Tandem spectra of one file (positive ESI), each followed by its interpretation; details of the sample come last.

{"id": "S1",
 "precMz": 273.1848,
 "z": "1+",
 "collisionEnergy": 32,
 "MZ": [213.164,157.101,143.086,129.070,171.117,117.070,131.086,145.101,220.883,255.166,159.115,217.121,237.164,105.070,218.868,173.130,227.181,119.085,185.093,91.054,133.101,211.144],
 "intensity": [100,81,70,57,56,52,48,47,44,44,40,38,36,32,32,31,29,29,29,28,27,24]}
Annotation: Losses from the precursor: 2 H2O to 237.164, C2H4O2 to 213.164. Candidate ion formulas, none certain: C18H25O2+, score 0.67. Assuming C18H25O2+: main product ions: 213.164 C16H21+, 157.101 C12H13+, 143.086 C11H11+, 129.070 C10H9+. Elutes at 10.6 min.

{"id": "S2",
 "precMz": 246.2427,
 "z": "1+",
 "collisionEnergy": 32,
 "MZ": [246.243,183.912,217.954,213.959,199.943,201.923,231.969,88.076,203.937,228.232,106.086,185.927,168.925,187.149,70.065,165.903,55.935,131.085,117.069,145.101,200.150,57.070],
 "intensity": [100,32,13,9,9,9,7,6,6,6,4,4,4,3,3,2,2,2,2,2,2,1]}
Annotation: The ion is C14H32NO2+. The spectrum may be mixed. Elutes at 10.6 min.

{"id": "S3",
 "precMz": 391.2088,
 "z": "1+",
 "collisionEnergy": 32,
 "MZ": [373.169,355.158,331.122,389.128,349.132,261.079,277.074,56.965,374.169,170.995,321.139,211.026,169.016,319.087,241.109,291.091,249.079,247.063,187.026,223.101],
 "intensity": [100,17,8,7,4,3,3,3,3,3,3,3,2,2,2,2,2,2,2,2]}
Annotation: Tentative composition C20H32NaO6+. A better scan would help confirm this. The spectrum may be mixed. Elutes at 10.6 min.

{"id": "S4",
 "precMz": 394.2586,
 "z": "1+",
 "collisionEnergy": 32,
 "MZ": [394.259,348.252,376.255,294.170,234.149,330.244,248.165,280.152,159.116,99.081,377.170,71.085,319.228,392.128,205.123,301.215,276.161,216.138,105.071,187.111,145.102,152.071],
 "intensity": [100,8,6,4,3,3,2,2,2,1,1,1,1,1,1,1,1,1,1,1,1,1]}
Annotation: Losses from the precursor: CH2O2 to 348.252. Assigned ions: 294.170 C16H24NO4+, 234.149 C14H20NO2+. The ion is C22H36NO5+. Estimated probability 0.99. Elutes at 10.6 min.

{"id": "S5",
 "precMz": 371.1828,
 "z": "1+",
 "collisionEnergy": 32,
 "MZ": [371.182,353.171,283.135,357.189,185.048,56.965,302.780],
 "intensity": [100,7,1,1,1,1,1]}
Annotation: Tentative composition C20H28NaO5+. A better scan would help confirm this. Elutes at 10.7 min.

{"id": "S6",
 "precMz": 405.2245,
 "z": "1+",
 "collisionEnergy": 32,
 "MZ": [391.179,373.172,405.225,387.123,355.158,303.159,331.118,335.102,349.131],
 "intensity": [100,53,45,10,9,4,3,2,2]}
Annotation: Tentative composition C21H34NaO6+. A better scan would help confirm this. Much of the strong signal is not assigned to this ion. The spectrum may be mixed. Elutes at 10.7 min.

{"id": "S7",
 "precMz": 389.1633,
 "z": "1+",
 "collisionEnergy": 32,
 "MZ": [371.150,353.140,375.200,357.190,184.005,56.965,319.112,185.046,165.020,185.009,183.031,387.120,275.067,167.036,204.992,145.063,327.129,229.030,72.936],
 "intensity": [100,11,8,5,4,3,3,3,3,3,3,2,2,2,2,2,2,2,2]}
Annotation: Candidate ion formulas, none certain: C19H22FN4O4+, score 0.20. The spectrum may be mixed. Elutes at 10.7 min.

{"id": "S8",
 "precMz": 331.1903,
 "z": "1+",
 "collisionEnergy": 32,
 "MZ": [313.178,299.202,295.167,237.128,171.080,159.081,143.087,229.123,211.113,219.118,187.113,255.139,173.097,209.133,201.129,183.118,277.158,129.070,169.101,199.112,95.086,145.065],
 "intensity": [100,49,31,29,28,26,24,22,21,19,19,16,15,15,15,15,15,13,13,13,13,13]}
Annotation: Losses from the precursor: 3 H2O to 277.158. The ion is C20H27O4+. Estimated probability 1.00. Elutes at 10.7 min.

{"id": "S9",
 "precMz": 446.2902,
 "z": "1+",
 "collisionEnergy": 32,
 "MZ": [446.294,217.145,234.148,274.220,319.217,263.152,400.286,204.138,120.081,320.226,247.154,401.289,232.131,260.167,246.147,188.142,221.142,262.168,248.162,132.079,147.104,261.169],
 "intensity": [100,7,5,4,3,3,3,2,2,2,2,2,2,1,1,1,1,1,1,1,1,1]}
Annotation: Losses from the precursor: CH2O2 to 400.286. Low-mass fragments fit 120.081 C8H10N+. Elutes at 10.7 min.

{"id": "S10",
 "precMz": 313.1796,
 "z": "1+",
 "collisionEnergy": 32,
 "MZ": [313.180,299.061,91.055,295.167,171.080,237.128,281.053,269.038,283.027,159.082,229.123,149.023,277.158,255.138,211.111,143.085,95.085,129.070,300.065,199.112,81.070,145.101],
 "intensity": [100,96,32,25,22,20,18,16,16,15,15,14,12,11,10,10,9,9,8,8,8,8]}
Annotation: Losses from the precursor: 2 H2O to 277.158. Low-mass fragments fit 129.070 C10H9+, 95.085 C7H11+, 91.055 C7H7+. Elutes at 10.7 min.

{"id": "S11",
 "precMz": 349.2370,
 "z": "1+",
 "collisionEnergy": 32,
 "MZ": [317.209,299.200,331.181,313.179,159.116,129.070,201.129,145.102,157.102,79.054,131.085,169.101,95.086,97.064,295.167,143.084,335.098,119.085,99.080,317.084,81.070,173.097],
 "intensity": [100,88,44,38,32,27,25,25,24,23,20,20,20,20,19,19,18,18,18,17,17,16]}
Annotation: The ion is C21H33O4+. A better scan would help confirm this. Elutes at 10.7 min.

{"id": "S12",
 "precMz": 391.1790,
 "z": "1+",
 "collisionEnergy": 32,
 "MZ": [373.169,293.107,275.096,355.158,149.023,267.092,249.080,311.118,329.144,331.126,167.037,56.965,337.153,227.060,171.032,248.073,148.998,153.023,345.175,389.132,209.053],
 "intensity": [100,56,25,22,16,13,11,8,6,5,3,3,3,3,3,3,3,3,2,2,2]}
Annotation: Losses from the precursor: H2O to 373.169. Candidate ion formulas, none certain: C19H27N4O3S+, score 0.19. The spectrum may be mixed. Elutes at 10.7 min.

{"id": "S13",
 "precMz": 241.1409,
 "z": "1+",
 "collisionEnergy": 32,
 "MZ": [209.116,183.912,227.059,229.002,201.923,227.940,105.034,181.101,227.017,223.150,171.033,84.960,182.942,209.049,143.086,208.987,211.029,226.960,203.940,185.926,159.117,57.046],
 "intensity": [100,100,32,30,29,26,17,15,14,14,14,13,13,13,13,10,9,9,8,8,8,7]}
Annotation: Losses from the precursor: CH4O to 209.116. Tentative composition C17H19O+. The selected precursor is its M+2 isotope peak. Elutes at 10.7 min.

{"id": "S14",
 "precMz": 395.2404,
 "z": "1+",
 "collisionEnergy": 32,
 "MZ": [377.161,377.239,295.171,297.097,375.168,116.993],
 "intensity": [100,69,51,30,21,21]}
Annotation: Tentative composition C20H36NaO6+. A better scan would help confirm this. Elutes at 10.7 min.

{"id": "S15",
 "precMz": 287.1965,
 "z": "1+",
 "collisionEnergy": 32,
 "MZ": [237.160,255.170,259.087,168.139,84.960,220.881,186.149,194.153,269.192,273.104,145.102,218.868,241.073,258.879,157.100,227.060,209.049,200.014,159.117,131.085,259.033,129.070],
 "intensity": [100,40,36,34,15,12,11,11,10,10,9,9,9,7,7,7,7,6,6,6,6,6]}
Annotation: Losses from the precursor: CH4O to 255.170. Low-mass fragments fit 168.139 C10H18NO+. Elutes at 10.7 min.

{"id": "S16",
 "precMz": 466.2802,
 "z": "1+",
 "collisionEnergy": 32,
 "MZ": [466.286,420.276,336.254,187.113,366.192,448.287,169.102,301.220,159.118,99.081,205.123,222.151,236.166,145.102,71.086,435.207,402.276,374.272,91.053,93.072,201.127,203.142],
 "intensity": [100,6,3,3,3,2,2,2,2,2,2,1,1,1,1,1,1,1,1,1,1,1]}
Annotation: Losses from the precursor: CH2O2 to 420.276. Low-mass fragments fit 169.102 C13H13+, 99.081 C6H11O+, 71.086 C5H11+. Elutes at 10.7 min.

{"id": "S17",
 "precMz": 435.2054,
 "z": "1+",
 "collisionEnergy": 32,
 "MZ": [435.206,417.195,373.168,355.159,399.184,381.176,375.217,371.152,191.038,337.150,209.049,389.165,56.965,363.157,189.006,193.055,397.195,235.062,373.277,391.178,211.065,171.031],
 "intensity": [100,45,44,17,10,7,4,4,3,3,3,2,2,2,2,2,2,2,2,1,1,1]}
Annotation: Losses from the precursor: H2O to 417.195, 2 H2O to 399.184. Candidate ion formulas, none certain: C21H31N4O4S+, score 0.12. Elutes at 10.7 min.

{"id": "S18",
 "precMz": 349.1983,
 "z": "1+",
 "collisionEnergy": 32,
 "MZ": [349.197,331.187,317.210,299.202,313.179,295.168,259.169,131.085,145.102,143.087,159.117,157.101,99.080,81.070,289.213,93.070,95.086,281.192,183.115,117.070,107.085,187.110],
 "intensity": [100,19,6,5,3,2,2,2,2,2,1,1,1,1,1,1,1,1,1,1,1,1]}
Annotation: Losses from the precursor: H2O to 331.187. Ion C18H30NaO5+, likely [M+Na]+ of C18H30O5; structure open. Estimated probability 0.79. Elutes at 10.7 min.

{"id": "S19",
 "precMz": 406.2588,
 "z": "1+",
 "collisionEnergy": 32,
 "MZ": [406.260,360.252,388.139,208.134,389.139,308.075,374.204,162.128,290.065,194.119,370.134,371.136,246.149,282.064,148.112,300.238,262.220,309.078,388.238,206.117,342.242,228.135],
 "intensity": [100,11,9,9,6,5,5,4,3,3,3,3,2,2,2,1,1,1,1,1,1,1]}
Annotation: Losses from the precursor: CH2O2 + H2O to 342.242. The ion is C23H36NO5+. A better scan would help confirm this. Elutes at 10.7 min.

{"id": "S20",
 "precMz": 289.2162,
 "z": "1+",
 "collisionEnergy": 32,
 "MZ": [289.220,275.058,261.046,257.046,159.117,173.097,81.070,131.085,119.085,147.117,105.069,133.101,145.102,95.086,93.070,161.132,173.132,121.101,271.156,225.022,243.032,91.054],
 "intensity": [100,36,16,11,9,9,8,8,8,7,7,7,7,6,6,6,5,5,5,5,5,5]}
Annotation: Low-mass fragments fit 159.117 C12H15+, 131.085 C10H11+, 81.070 C6H9+. Elutes at 10.7 min.

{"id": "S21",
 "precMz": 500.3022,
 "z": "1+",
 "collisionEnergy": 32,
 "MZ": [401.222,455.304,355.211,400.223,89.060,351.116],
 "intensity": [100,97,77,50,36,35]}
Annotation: Ion C29H42NO6+, likely [M+H]+ of C29H41NO6; structure open. Class: Carboxylic acids and derivatives. A better scan would help confirm this. Estimated probability 0.76. Elutes at 10.7 min.

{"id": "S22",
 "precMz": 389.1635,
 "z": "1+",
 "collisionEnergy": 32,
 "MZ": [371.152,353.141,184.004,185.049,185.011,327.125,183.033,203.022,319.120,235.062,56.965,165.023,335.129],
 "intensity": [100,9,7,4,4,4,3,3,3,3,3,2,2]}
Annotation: Likely metal adduct ion. Estimated probability 0.52. Elutes at 10.7 min.

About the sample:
Mass spectrometer: Thermo Q Exactive HF-X Orbitrap
Study design: Pilot study testing the feasibility of untargeted metabolomics on human seminal plasma from a cohort on environmental effects on sperm and development. Samples are grouped by semen quality and live birth outcome, alongside NIST plasma reference material and pooled QC samples.
Run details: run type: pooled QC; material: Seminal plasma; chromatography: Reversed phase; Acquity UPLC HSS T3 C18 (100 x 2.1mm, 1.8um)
Project: Sperm Environmental Epigenetics and Development Study (SEEDS)
